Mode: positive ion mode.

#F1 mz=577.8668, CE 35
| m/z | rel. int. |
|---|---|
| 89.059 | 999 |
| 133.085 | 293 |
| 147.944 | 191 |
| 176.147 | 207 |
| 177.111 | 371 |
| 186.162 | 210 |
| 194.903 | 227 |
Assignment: No annotation. RT 8.6 min.

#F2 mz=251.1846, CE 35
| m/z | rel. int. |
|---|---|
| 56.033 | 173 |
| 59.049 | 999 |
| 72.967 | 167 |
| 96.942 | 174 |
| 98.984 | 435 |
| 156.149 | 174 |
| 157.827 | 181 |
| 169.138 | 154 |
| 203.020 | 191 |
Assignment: Best ion formula, uncertain: C12H27O5+. Much of the strong signal is not assigned to this ion. RT 8.6 min.

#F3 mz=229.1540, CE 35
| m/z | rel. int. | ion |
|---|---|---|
| 70.065 | 464 | C4H8N+ |
| 72.921 | 171 |  |
| 142.086 | 539 | C7H12NO2+ (C4H9NO lost) |
| 178.033 | 197 |  |
| 229.154 | 999 | C11H21N2O3+ (precursor) |
Assignment: Likely formula C11H20N2O3 ([M+H]+, ion C11H21N2O3+). (p = 0.79). RT 8.5 min.
Chance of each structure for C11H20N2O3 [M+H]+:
  CC(C)NC(=O)C1CCCN1C(=O)C(C)O: 0.15
  not listed: 0.85

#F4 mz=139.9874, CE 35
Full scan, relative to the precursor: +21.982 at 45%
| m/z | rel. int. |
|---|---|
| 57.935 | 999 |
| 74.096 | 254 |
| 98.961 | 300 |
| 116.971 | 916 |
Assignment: Likely inorganic or metal-containing ion. (p = 0.80). RT 8.6 min.

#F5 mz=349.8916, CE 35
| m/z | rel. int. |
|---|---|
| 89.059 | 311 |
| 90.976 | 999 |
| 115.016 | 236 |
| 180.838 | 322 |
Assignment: Likely inorganic or metal-containing ion. (p = 0.65). RT 8.5 min.

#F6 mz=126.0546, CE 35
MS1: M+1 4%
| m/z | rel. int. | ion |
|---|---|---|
| 53.038 | 83 | C4H5+ (C2H3NO2 lost) |
| 55.054 | 32 | C4H7+ (C2HNO2 lost) |
| 56.049 | 60 | C3H6N+ (C3H2O2 lost) |
| 56.964 | 105 |  |
| 70.065 | 54 | C4H8N+ (C2O2 lost) |
| 71.012 | 46 | C3H3O2+ (C3H5N lost) |
| 75.103 | 24 |  |
| 80.049 | 52 | C5H6N+ (CH2O2 lost) |
| 81.033 | 109 | C5H5O+ (CH3NO lost) |
| 84.959 | 240 |  |
| 98.060 | 27 | C5H8NO+ (CO lost) |
| 102.970 | 37 |  |
| 108.044 | 73 | C6H6NO+ (H2O lost) |
| 109.028 | 33 | C6H5O2+ (NH3 lost) |
| 126.054 | 999 | C6H8NO2+ (precursor) |
Assignment: Likely formula C6H7NO2 ([M+H]+, ion C6H8NO2+). (p = 0.80). RT 8.5 min.
Chance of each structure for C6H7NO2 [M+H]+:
  7-methyl-4H-1,4-oxazepin-5-one, CC1=CC(=O)NC=CO1: 0.09
  2-methyl-4H-1,4-oxazepin-5-one, CC1=CNC(=O)C=CO1: 0.06
  Cc1occc(=O)c1N (in silico): 0.04
  2-methyl-1,4-oxazepin-6-ol, CC1=CN=CC(O)=CO1: 0.03
  Cc1c(N)occc1=O (in silico): 0.03
  not listed: 0.75

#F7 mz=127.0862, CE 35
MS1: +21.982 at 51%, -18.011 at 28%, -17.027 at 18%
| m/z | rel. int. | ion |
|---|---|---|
| 50.971 | 115 |  |
| 72.891 | 131 |  |
| 85.076 | 999 | C4H9N2+ (C2H2O lost) |
| 123.026 | 125 |  |
| 127.086 | 206 | C6H11N2O+ (precursor) |
Assignment: Likely formula C6H10N2O ([M+H]+, ion C6H11N2O+). (p = 0.89). RT 8.5 min.

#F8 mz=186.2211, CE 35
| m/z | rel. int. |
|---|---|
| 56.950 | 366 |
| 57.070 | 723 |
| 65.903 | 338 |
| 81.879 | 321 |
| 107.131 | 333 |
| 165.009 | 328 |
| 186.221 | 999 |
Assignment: Ion formula C12H28N+; adduct and structure open. RT 8.5 min.

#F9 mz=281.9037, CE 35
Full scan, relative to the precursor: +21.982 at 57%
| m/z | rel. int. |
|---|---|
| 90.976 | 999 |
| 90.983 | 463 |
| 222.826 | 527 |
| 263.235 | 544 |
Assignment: Likely inorganic or metal-containing ion. (p = 0.65). RT 8.6 min.

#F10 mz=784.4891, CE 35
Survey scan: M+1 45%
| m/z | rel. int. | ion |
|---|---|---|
| 89.059 | 999 | C4H9O2+ |
| 104.956 | 301 |  |
| 104.980 | 313 |  |
| 121.072 | 401 |  |
| 133.085 | 986 | C6H13O3+ |
| 225.023 | 536 | C6H9O9+ |
| 551.360 | 524 |  |
Assignment: Likely HO-PEG17-OH, OCCOCCOCCOCCOCCOCCOCCOCCOCCOCCOCCOCCOCCOCCOCCOCCOCCO (C34H70O18, [M+NH4]+). (p = 0.72). RT 8.5 min.
Chance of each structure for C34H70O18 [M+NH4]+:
  HO-PEG17-OH, OCCOCCOCCOCCOCCOCCOCCOCCOCCOCCOCCOCCOCCOCCOCCOCCOCCO: 0.72
  not listed: 0.28

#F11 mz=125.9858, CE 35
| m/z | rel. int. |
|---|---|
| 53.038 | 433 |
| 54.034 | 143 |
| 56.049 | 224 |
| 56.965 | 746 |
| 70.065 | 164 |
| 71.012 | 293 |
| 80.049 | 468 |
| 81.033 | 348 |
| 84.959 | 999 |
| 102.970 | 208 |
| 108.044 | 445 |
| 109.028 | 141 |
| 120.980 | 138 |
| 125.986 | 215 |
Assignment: Unknown. The spectrum may be mixed. RT 8.6 min.

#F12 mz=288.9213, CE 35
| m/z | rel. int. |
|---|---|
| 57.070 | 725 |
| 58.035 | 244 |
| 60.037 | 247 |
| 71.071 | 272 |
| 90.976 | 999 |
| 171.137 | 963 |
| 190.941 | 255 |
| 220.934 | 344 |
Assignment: Unassigned. RT 8.6 min.

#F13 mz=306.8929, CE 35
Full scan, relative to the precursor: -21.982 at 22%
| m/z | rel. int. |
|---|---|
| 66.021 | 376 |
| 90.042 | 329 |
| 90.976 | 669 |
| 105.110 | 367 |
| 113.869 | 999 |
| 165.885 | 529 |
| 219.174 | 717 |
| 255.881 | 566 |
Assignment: Likely inorganic or metal-containing ion. (p = 0.80). RT 8.5 min.

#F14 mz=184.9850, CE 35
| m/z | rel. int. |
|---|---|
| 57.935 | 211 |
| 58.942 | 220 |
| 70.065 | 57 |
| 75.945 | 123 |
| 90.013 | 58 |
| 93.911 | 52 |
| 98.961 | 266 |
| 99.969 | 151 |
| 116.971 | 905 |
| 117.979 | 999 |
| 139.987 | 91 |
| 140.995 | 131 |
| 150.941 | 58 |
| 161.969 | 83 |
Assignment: Likely inorganic or metal-containing ion. (p = 0.80). RT 8.5 min.

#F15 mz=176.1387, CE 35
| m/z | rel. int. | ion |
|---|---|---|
| 58.065 | 93 | C3H8N+ |
| 59.073 | 68 |  |
| 118.086 | 999 | C5H12NO2+ (C2H6N2 lost) |
Assignment: Best ion formula, uncertain: C7H18N3O2+. (p = 0.84). RT 8.6 min.

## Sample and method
Organism: Homo sapiens
Mass spectrometer: Obitrap ID-X Tribrid
Study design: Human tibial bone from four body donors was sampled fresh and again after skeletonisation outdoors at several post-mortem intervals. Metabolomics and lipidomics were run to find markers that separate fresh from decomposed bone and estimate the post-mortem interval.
Time: 219 days post-mortem
Method: HILIC, positive ESI, metabolomics
Clinical group: deceased body donor
Material: tibial bone
Decomposition stage: Skeletonised
Title: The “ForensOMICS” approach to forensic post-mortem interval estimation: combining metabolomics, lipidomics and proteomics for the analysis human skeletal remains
